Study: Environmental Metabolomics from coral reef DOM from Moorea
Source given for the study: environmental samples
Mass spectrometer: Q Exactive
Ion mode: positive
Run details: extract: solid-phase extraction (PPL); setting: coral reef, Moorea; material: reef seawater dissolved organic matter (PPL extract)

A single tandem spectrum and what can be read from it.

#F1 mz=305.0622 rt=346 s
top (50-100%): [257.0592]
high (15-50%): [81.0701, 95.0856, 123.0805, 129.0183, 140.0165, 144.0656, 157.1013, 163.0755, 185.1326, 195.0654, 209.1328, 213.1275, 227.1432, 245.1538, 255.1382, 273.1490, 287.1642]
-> Tentative composition C11H17N2O4S2+. This scan alone may not settle the call.
Peak formulas, by exact mass: 257.0592 = C10H13N2O4S+ (CH4S lost); 195.0654 = C10H11O4+; 163.0755 = C10H11O2+; 144.0656 = C6H10NO3+; 140.0165 = C6H6NOS+; 129.0183 = C5H5O4+; 123.0805 = C8H11O+; 95.0856 = C7H11+; 81.0701 = C6H9+
